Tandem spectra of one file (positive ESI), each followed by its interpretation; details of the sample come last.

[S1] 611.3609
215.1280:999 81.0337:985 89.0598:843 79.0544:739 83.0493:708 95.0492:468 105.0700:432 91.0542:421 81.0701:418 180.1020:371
Ion formula probably C29H55O13+. Another ion of the same compound would help confirm this. Confidence 0.70. Eluted at 4.1 min.
Peak formulas, by exact mass: 215.1280 C11H19O4+; 105.0700 C8H9+; 95.0492 C6H7O+; 91.0542 C7H7+; 89.0598 C4H9O2+; 83.0493 C5H7O+; 81.0701 C6H9+; 81.0337 C5H5O+; 79.0544 C6H7+

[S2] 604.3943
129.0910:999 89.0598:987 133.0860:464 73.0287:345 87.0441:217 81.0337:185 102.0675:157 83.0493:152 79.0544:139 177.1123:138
Fragments with one fitting formula: 129.0910 C7H13O2+, 89.0598 C4H9O2+, 87.0441 C4H7O2+, 83.0493 C5H7O+, 81.0337 C5H5O+, 79.0544 C6H7+, 73.0287 C3H5O2+. Commonly read as 89.0598 (polyethylene glycol unit), though other structures fit. Eluted at 4.2 min.

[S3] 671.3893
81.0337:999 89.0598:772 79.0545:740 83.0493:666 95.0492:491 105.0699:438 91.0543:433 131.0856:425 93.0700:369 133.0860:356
Fragments with one fitting formula: 131.0856 C10H11+, 105.0699 C8H9+, 95.0492 C6H7O+, 93.0700 C7H9+, 91.0543 C7H7+, 89.0598 C4H9O2+, 83.0493 C5H7O+, 81.0337 C5H5O+, 79.0545 C6H7+. Commonly read as 91.0543 (benzyl or tropylium), 89.0598 (polyethylene glycol unit), though other structures fit. Ranked ion formulas (unconfirmed): C37H55N2O9+ (score 0.27, explains 100%). Eluted at 4.6 min.

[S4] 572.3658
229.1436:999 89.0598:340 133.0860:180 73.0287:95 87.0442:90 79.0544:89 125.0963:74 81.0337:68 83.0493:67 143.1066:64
Likely formula C26H50O12 ([M+NH4]+, ion C26H54NO12+). Confidence 0.77. Eluted at 4.6 min.
Structure candidates for C26H50O12 [M+NH4]+, most likely first: O=C(CCCCCCCCC(=O)OCCOCCOCCOCCO)OCCOCCOCCOCCO (0.17); O=C(O)CCCCCCCCC(=O)OCCOCCOCCOCCOCCOCCOCCOCCO (in silico) (0.05); other (0.78)
Peak formulas, by exact mass: 229.1436 C12H21O4+; 143.1066 C8H15O2+; 125.0963 C8H13O+; 89.0598 C4H9O2+; 87.0442 C4H7O2+; 83.0493 C5H7O+; 81.0337 C5H5O+; 79.0544 C6H7+; 73.0287 C3H5O2+

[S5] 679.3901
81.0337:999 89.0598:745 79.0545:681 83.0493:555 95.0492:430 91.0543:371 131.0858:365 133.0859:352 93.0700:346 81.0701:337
Ranked ion formulas (unconfirmed): C33H59O14+ (score 0.61, explains 100%). If right, neutral C33H58O14, [M+H]+. Assuming C33H59O14+: assigned ions: 131.0858 C10H11+, 95.0492 C6H7O+, 93.0700 C7H9+, 91.0543 C7H7+, 89.0598 C4H9O2+, 83.0493 C5H7O+, 81.0701 C6H9+, 81.0337 C5H5O+, 79.0545 C6H7+. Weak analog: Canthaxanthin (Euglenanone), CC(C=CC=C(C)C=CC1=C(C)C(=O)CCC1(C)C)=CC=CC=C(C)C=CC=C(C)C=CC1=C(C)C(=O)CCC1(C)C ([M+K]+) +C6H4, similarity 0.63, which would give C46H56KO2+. Eluted at 4.6 min.

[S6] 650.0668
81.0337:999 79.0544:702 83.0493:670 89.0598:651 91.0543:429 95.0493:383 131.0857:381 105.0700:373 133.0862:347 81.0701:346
Ranked ion formulas (unconfirmed): C19H24NO24+ (score 0.64, explains 100%). Assuming C19H24NO24+: fragments: 131.0857 C10H11+, 105.0700 C8H9+, 95.0493 C6H7O+, 91.0543 C7H7+, 89.0598 C4H9O2+, 83.0493 C5H7O+, 81.0701 C6H9+, 81.0337 C5H5O+, 79.0544 C6H7+. Eluted at 4.8 min.

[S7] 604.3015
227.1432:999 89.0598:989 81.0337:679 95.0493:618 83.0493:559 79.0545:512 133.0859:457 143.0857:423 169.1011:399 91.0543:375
Fragments with one fitting formula: 169.1011 C13H13+, 143.0857 C11H11+, 95.0493 C6H7O+, 91.0543 C7H7+, 89.0598 C4H9O2+, 83.0493 C5H7O+, 81.0337 C5H5O+, 79.0545 C6H7+. Commonly read as 91.0543 (benzyl or tropylium), 89.0598 (polyethylene glycol unit), though other structures fit. Ranked ion formulas (unconfirmed): C34H42N3O7+ (score 0.18, explains 100%). Eluted at 5.0 min.

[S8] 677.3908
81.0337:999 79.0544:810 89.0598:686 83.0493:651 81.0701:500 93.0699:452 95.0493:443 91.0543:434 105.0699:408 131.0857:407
Fragments with one fitting formula: 131.0857 C10H11+, 105.0699 C8H9+, 95.0493 C6H7O+, 93.0699 C7H9+, 91.0543 C7H7+, 89.0598 C4H9O2+, 83.0493 C5H7O+, 81.0701 C6H9+, 81.0337 C5H5O+, 79.0544 C6H7+. Commonly read as 91.0543 (benzyl or tropylium), 89.0598 (polyethylene glycol unit), though other structures fit. Ranked ion formulas (unconfirmed): C37H57O11+ (score 0.17, explains 100%). Eluted at 5.0 min.

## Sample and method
Organism or sample type: Homo sapiens
Acquired on: Q Exactive
Extract: 50% ethanol
Swab type: S1
Material: feces
Method: C18 RP-UHPLC Q Exactive positive
Title: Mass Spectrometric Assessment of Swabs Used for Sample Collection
